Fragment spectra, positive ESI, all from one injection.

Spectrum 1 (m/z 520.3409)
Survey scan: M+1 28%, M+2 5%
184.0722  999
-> C26H51NO7P+; most likely C26H50NO7P as [M+H]+. No structure assigned. Confidence 0.83. Observed at 2.4 min. Collision energy 27.
Assigned peaks: m/z 184.0722 C5H15NO4P+

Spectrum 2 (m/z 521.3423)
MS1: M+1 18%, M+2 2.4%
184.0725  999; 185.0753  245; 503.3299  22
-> Probably LPC 18:2, C26H50NO7P, as [M+H]+. The selected precursor is its M+1 isotope peak. Confidence 0.78. Observed at 2.4 min. Collision energy 27.

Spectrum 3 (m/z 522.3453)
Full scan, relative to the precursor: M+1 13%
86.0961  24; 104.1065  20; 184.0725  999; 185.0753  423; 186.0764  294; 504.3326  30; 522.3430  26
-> Tentatively the lipid LPC 18:2 (C26H50NO7P, [M+H]+). The selected precursor is its M+2 isotope peak. Confidence 0.68. Observed at 2.4 min. Collision energy 27.

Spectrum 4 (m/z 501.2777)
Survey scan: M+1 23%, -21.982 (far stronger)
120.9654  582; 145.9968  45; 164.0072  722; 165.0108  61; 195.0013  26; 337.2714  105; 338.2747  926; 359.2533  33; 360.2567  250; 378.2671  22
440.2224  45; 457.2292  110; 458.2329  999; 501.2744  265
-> The ion is C23H44NNaO7P+. The selected precursor is its M+1 isotope peak. Observed at 2.4 min. Collision energy 27.

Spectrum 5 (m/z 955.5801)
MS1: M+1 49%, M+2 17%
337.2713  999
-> Best ion formula, uncertain: C46H89N2O14P2+. Confidence 0.66. Observed at 2.4 min. Collision energy 27.
Assigned peaks: m/z 337.2713 C21H37O3+

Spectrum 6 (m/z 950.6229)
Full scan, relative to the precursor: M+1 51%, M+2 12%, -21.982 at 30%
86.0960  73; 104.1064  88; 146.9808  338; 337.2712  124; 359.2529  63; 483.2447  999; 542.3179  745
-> Low-mass fragments fit 104.1064 C5H14NO+, 86.0960 C5H12N+. Observed at 2.4 min. Collision energy 27.

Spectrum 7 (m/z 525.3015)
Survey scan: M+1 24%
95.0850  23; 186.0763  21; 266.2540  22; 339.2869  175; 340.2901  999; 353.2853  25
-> The ion is C24H47NO9P+. The selected precursor is its M+1 isotope peak. Observed at 2.4 min. Collision energy 27.

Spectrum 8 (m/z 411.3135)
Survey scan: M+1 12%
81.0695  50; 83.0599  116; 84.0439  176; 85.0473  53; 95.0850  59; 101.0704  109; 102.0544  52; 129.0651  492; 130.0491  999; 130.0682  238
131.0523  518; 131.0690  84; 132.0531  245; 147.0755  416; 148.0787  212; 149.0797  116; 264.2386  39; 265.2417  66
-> Best ion formula, uncertain: C23H41N2O4+. The selected precursor is its M+2 isotope peak. Confidence 0.68. Observed at 2.4 min. Collision energy 27.

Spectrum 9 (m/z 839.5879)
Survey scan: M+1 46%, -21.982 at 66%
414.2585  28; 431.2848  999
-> Tentatively the lipid FA 18:2 amide of glutamine (C23H40N2O4, [2M+Na]+). This ion alone may not settle the call. Confidence 0.50. Observed at 2.5 min. Collision energy 27.

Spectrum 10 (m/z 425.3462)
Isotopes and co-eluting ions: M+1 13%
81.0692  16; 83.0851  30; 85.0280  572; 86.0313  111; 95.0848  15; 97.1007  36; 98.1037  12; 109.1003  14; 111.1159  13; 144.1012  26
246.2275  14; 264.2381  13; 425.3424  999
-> The ion is C25H46NO4+. The selected precursor is its M+1 isotope peak. Confidence 0.97. Observed at 2.5 min. Collision energy 27.

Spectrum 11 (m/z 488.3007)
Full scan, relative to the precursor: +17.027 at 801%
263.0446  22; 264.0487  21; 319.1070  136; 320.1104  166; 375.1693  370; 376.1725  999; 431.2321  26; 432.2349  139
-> Best ion formula, uncertain: C29H44O4P+. The selected precursor is its M+1 isotope peak. Observed at 2.5 min. Collision energy 27.

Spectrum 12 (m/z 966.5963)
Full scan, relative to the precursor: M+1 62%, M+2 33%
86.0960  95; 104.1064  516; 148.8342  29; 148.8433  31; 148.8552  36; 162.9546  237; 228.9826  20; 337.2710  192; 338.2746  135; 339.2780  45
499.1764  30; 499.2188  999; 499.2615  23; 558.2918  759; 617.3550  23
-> Low-mass fragments fit 104.1064 C5H14NO+, 86.0960 C5H12N+. Often a marker: 104.1064 (choline); isomers are possible. Observed at 2.5 min. Collision energy 27.

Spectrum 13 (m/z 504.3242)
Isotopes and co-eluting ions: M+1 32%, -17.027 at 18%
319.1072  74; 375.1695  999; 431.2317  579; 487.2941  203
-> Best ion formula, uncertain: C29H47NO4P+. Confidence 0.59. Observed at 2.5 min. Collision energy 27.
Possible structures for C29H43O4P [M+NH4]+ (probability): CC(C)(C)c1cc2c(c(C(C)(C)C)c1)OP(=O)(O)Oc1c(cc(C(C)(C)C)cc1C(C)(C)C)C2 (47%); other (53%)
Assigned peaks: m/z 319.1072 C17H20O4P+; m/z 375.1695 C21H28O4P+; m/z 431.2317 C25H36O4P+ (C4H11N lost); m/z 487.2941 C29H44O4P+ (NH3 lost)

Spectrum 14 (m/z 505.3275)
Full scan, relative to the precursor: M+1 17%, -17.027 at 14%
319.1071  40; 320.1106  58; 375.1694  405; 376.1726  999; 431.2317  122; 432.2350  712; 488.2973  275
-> Best ion formula, uncertain: C29H47NO4P+. The selected precursor is its M+1 isotope peak. Observed at 2.5 min. Collision energy 27.

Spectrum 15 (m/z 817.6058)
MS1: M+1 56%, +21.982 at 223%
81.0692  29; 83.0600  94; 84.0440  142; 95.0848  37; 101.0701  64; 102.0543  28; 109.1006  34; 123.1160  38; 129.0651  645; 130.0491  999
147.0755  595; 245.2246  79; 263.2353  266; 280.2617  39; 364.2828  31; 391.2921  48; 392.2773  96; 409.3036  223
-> C46H81N4O8+; most likely C23H40N2O4 as [2M+H]+. No structure assigned. Class: Carboxylic acids and derivatives. This ion alone may not settle the call. Confidence 0.78. Observed at 2.5 min. Collision energy 27.
Assigned peaks: m/z 83.0600 C4H7N2+; m/z 84.0440 C4H6NO+; m/z 101.0701 C4H9N2O+; m/z 129.0651 C5H9N2O2+; m/z 130.0491 C5H8NO3+; m/z 147.0755 C5H11N2O3+; m/z 245.2246 C18H29+; m/z 263.2353 C18H31O+; m/z 391.2921 C23H39N2O3+; m/z 392.2773 C23H38NO4+; m/z 409.3036 C23H41N2O4+

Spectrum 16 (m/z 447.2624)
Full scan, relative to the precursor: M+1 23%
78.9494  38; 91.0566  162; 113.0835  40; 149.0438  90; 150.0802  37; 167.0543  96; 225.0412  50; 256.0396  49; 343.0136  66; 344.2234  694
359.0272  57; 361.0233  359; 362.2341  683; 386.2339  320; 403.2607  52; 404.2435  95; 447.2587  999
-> The ion is C23H40KN2O4+. This ion alone may not settle the call. Observed at 2.5 min. Collision energy 27.

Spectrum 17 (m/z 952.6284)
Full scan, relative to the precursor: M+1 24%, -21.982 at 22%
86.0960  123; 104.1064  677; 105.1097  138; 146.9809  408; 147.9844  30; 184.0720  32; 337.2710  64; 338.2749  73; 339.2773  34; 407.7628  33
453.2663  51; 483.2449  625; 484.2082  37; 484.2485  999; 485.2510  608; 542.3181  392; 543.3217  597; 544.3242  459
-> Low-mass fragments fit 104.1064 C5H14NO+, 86.0960 C5H12N+. Often a marker: 104.1064 (choline); isomers are possible. Observed at 2.5 min. Collision energy 27.

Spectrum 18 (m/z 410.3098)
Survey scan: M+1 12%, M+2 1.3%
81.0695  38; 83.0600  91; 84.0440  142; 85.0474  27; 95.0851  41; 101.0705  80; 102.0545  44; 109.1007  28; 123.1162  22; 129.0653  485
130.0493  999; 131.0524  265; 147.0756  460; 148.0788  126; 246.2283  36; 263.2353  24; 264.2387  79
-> Tentatively the lipid FA 18:2 amide of glutamine (C23H40N2O4, [M+H]+). The selected precursor is its M+1 isotope peak. Confidence 0.51. Observed at 2.5 min. Collision energy 27.

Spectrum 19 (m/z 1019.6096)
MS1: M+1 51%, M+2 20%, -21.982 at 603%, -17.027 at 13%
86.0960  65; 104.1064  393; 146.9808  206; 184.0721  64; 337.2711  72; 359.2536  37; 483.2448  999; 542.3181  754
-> Low-mass fragments fit 104.1064 C5H14NO+, 86.0960 C5H12N+. Often a marker: 104.1064 (choline); isomers are possible. Observed at 2.6 min. Collision energy 27.

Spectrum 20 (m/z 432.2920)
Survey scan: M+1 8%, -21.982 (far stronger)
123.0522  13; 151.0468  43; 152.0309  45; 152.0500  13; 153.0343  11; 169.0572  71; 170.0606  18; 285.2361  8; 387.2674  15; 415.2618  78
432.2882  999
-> C23H40N2NaO4+; most likely C23H40N2O4 as [M+Na]+. No structure assigned. The selected precursor is its M+1 isotope peak. Confidence 0.92. Observed at 2.6 min. Collision energy 27.

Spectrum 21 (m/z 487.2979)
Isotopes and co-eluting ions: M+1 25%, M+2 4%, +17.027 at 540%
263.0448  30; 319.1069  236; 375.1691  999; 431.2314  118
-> Tentatively CC(C)(C)c1cc2c(c(C(C)(C)C)c1)OP(=O)(O)Oc1c(cc(C(C)(C)C)cc1C(C)(C)C)C2 (C29H43O4P, [M+H]+). Class: Organic phosphoric acids and derivatives. Confidence 0.54. Observed at 2.6 min. Collision energy 27.
Possible structures for C29H43O4P [M+H]+ (probability): CC(C)(C)c1cc2c(c(C(C)(C)C)c1)OP(=O)(O)Oc1c(cc(C(C)(C)C)cc1C(C)(C)C)C2 (54%); CC(C)(C)c1ccc2c(C(C)(C)C)c1Cc1c(C(C)(C)C)ccc(c1C(C)(C)C)OP(=O)(O)O2 (4%); COP1(=O)Oc2c(cc(C(C)(C)C)cc2C(C)(C)C)-c2cc(C(C)(C)C)cc(C(C)(C)C)c2O1 (4%); CC(C)(C)c1cc2c(c(C(C)(C)C)c1)Cc1c(cc(C(C)(C)C)cc1C(C)(C)C)OP(=O)(O)O2 (4%); other (34%)
Assigned peaks: m/z 319.1069 C17H20O4P+; m/z 375.1691 C21H28O4P+; m/z 431.2314 C25H36O4P+ (C4H8 lost)

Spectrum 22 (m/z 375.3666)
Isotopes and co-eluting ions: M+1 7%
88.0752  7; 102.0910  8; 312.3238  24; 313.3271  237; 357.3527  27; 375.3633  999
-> The ion is C22H48NO3+. The selected precursor is its M+1 isotope peak. Observed at 2.6 min. Collision energy 27.

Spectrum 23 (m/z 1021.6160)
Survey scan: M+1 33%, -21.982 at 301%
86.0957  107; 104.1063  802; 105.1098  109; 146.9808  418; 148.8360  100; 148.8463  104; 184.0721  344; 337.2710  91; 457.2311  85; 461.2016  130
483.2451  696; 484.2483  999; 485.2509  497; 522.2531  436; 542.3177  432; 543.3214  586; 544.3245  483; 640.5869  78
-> Low-mass fragments fit 104.1063 C5H14NO+, 86.0957 C5H12N+. Often a marker: 104.1063 (choline); isomers are possible. Observed at 2.6 min. Collision energy 27.

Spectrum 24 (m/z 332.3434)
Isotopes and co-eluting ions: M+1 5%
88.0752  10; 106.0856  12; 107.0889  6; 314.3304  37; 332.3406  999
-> Best ion formula, uncertain: C20H44NO2+. The selected precursor is its M+2 isotope peak. Observed at 2.7 min. Collision energy 27.

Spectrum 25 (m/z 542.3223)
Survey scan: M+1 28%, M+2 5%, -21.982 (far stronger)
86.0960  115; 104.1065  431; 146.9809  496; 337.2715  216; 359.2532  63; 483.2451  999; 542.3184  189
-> C26H50NNaO7P+; most likely C26H50NO7P as [M+Na]+. No structure assigned. Confidence 0.97. Observed at 2.7 min. Collision energy 27.
Assigned peaks: m/z 86.0960 C5H12N+; m/z 104.1065 C5H14NO+; m/z 146.9809 C2H5NaO4P+; m/z 337.2715 C21H37O3+; m/z 359.2532 C21H36NaO3+; m/z 483.2451 C23H41NaO7P+ (C3H9N lost); m/z 542.3184 C26H50NNaO7P+ (precursor)

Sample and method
Source: Helicoverpa armigera
Mass spectrometer: Thermo Fusion Tribrid Orbitrap
Run details: medium: artificial diet; treatment: artificial diet with rCanPI-7 protease inhibitor; material: whole larvae; time: late response (48 h); method: positive mode; sample source: Late
Project: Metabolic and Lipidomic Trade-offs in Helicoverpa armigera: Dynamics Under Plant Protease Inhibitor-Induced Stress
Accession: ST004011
